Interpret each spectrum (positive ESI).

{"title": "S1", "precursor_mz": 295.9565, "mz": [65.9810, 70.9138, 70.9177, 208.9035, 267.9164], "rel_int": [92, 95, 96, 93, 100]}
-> Reads as inorganic or metal-containing ion. Estimated probability 0.65. Retention time: 19.9 min. CE 23.

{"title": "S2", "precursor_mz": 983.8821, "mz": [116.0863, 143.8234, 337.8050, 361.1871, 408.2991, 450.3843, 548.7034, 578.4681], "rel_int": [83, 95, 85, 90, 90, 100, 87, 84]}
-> Tentative composition C63H116NO6+. The selected precursor is its M+1 isotope peak. Retention time: 16.5 min. CE 23.

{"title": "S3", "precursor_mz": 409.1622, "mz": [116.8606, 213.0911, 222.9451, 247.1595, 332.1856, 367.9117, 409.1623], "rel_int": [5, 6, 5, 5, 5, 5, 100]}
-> Tentative composition C22H26NaO6+. This ion alone may not settle the call. Retention time: 10.1 min. CE 23.

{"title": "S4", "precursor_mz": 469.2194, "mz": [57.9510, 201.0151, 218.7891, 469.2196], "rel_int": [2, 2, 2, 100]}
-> Tentative composition C25H34NaO7+. Retention time: 21.7 min. CE 23.

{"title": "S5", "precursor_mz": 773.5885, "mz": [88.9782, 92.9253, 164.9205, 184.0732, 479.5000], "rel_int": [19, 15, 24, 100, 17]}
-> Tentative composition C43H83NO8P+. The spectrum may be mixed. Retention time: 22.6 min. CE 23.

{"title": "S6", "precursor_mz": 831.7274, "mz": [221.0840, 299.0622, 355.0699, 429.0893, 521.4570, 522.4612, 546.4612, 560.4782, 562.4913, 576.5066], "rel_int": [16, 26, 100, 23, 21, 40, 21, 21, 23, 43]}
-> Tentative composition C52H96NO6+. The selected precursor is its M+1 isotope peak. The spectrum may be mixed. Retention time: 11.2 min. CE 23.

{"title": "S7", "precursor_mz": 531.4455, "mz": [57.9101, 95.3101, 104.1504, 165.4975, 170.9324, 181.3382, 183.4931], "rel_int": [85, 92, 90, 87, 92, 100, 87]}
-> Tentative composition C30H60NO6+. The selected precursor is its M+1 isotope peak. Retention time: 15.8 min. CE 23.

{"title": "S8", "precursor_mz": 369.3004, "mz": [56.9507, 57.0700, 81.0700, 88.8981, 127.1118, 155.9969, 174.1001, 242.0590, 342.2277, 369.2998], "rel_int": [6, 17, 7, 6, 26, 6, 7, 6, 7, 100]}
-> Tentative composition C22H41O4+. Retention time: 27.0 min. CE 23.
Peak formulas, by exact mass: m/z 369.2998 precursor; m/z 127.1118 C8H15O+; m/z 81.0700 C6H9+; m/z 57.0700 C4H9+

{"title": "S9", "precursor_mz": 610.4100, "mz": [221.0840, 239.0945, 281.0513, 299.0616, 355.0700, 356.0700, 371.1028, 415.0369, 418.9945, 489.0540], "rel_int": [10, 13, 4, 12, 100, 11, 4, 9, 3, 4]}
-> Reads as siloxane background ion. Estimated probability 0.95. The spectrum may be mixed. Retention time: 14.4 min. CE 23.

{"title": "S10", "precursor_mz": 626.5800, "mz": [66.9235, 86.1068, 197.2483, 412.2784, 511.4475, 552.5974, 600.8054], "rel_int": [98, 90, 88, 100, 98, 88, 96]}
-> Ion formula C39H77O5+; adduct and structure open. The selected precursor is its M+1 isotope peak. Retention time: 9.5 min. CE 23.

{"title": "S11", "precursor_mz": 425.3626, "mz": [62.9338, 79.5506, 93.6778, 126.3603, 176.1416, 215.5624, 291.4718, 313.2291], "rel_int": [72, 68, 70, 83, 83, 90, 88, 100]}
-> Ion formula C26H49O4+; adduct and structure open. This scan alone may not settle the call. Some main peaks are unassigned, so the spectrum may be mixed. Retention time: 11.0 min. CE 23.

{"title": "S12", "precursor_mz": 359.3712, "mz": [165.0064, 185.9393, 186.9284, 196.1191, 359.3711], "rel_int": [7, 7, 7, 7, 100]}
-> Tentative composition C22H48NO2+. The selected precursor is its M+1 isotope peak. The spectrum may be mixed. Retention time: 26.8 min. CE 23.

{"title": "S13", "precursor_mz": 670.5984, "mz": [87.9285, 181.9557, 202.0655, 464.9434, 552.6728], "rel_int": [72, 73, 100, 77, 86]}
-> Tentative composition C40H80NO6+. Some main peaks are unassigned, so the spectrum may be mixed. Retention time: 22.7 min. CE 23.

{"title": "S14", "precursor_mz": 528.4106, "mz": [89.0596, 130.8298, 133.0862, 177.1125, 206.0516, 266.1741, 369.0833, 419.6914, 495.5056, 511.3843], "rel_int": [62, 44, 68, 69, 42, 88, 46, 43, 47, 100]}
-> Tentative composition C26H58NO9+. Estimated probability 0.79. Retention time: 9.7 min. CE 23.
Peak formulas, by exact mass: m/z 511.3843 C26H55O9+; m/z 266.1741 C15H24NO3+; m/z 177.1125 C8H17O4+; m/z 133.0862 C6H13O3+; m/z 89.0596 C4H9O2+

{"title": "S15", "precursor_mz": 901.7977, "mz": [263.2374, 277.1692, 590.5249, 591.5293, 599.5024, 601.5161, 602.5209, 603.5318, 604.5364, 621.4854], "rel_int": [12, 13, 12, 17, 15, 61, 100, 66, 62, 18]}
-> Tentative composition C56H105N2O6+. This ion alone may not settle the call. Retention time: 12.0 min. CE 23.

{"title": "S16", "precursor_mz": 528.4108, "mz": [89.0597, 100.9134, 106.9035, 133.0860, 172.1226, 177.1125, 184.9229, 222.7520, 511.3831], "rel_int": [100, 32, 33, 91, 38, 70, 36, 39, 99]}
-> Tentatively CCCCCCCCCCOCCOCCOCCOCCOCCOCCOCCOCCO or a related isomer (C26H54O9, [M+NH4]+). Estimated probability 0.57. Retention time: 13.4 min. CE 23.
Peak formulas, by exact mass: m/z 511.3831 C26H55O9+; m/z 177.1125 C8H17O4+; m/z 133.0860 C6H13O3+; m/z 89.0597 C4H9O2+
Ranked candidates for C26H54O9 [M+NH4]+: CCCCCCCCCCOCCOCCOCCOCCOCCOCCOCCOCCO 0.57; other 0.43

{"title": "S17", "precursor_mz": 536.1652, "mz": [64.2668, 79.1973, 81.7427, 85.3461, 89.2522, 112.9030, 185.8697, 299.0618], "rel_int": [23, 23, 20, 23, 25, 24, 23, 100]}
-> Reads as siloxane background ion. This scan alone may not settle the call. Estimated probability 0.93. Retention time: 30.0 min. CE 23.

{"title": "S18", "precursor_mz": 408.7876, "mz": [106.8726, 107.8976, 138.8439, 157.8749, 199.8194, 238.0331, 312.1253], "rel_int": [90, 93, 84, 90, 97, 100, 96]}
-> Reads as inorganic or metal-containing ion. Estimated probability 0.65. Retention time: 25.7 min. CE 23.

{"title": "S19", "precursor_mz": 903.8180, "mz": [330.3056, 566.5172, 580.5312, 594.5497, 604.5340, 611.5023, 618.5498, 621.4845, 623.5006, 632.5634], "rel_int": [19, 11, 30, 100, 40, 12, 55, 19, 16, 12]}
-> Tentative composition C57H108NO6+. The selected precursor is its M+1 isotope peak. The spectrum may be mixed. Retention time: 12.0 min. CE 23.

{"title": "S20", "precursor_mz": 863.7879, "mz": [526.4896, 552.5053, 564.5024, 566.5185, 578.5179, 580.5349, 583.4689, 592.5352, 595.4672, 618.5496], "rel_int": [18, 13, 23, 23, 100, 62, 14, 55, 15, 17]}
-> Tentative composition C54H104NO6+. The selected precursor is its M+1 isotope peak. Retention time: 11.6 min. CE 23.

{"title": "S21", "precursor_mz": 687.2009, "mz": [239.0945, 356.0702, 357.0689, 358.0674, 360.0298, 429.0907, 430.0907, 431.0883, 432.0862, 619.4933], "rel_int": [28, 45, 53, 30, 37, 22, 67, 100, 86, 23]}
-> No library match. Candidate ion formulas, none certain: C25H40N2O18P+ 0.18. Retention time: 10.0 min. CE 23.

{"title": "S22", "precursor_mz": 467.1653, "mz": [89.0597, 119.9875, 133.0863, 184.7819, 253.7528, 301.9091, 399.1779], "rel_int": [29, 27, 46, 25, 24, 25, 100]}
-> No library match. No confident formula. Retention time: 18.7 min. CE 23.

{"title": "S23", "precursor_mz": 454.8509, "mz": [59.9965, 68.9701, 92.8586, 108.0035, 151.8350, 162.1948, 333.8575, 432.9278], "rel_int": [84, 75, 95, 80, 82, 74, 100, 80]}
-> Reads as inorganic or metal-containing ion. Estimated probability 0.65. Retention time: 23.6 min. CE 23.

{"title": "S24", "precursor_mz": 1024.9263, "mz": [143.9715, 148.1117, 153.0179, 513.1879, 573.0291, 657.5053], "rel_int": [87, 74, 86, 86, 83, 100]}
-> Tentative composition C66H122NO6+. Retention time: 12.5 min. CE 23.

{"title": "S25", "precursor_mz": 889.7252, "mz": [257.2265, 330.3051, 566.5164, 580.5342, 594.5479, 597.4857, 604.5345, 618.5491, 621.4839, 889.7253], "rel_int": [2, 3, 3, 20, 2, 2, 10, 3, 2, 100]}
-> Ion formula C56H98NaO6+; adduct and structure open. This ion alone may not settle the call. The spectrum may be mixed. Retention time: 11.8 min. CE 23.

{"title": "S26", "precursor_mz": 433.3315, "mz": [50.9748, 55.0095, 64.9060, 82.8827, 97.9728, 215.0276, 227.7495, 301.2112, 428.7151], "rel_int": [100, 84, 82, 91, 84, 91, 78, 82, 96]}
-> Tentative composition C27H45O4+. This ion alone may not settle the call. Some main peaks are unassigned, so the spectrum may be mixed. The spectrum may be mixed. Retention time: 28.0 min. CE 23.

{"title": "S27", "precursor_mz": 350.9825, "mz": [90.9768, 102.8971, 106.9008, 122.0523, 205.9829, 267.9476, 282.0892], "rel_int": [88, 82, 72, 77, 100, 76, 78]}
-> Reads as inorganic or metal-containing ion. Estimated probability 0.65. Retention time: 22.3 min. CE 23.

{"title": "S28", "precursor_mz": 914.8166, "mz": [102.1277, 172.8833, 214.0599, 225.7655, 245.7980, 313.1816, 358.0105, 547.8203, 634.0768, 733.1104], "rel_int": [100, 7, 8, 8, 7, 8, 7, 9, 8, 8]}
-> Tentative composition C58H108NO6+. Estimated probability 0.81. Retention time: 11.2 min. CE 23.

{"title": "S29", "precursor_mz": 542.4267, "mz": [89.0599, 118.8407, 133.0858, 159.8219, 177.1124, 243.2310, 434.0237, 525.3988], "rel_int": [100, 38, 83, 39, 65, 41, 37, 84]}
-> Tentatively CCCCCCCCCCCOCCOCCOCCOCCOCCOCCOCCOCCO or a related isomer (C27H56O9, [M+NH4]+). Class: Organooxygen compounds. Estimated probability 0.50. Retention time: 14.1 min. CE 23.
Peak formulas, by exact mass: m/z 525.3988 C27H57O9+; m/z 243.2310 C15H31O2+; m/z 177.1124 C8H17O4+; m/z 133.0858 C6H13O3+; m/z 89.0599 C4H9O2+
Ranked candidates for C27H56O9 [M+NH4]+: CCCCCCCCCCCOCCOCCOCCOCCOCCOCCOCCOCCO 0.30; other 0.70

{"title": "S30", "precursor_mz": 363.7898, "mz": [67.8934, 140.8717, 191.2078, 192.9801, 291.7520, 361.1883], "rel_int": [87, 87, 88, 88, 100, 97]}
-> Reads as inorganic or metal-containing ion. Estimated probability 0.65. Retention time: 25.7 min. CE 23.

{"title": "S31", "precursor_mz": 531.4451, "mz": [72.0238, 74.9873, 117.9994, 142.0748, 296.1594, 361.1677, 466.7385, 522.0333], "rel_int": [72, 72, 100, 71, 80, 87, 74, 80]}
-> Tentative composition C30H60NO6+. The selected precursor is its M+1 isotope peak. The spectrum may be mixed. Retention time: 16.8 min. CE 23.

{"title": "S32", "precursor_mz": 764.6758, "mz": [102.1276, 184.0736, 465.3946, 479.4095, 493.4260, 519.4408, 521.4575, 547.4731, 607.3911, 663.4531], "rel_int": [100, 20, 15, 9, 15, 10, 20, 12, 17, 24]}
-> Tentative composition C47H90NO6+. Estimated probability 0.78. The spectrum may be mixed. Retention time: 10.6 min. CE 23.
Peak formulas, by exact mass: m/z 547.4731 C35H63O4+; m/z 521.4575 C33H61O4+; m/z 519.4408 C33H59O4+; m/z 493.4260 C31H57O4+; m/z 479.4095 C30H55O4+; m/z 465.3946 C29H53O4+; m/z 184.0736 C9H12O4+•

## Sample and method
Sample origin: Homo sapiens
Mass spectrometer: Thermo Orbitrap Exploris 240
Strain: HFF-hTERT fibroblasts
Material: cultured fibroblast cells
Time: 72 hours post infection
Treatment: mock infection
Sample: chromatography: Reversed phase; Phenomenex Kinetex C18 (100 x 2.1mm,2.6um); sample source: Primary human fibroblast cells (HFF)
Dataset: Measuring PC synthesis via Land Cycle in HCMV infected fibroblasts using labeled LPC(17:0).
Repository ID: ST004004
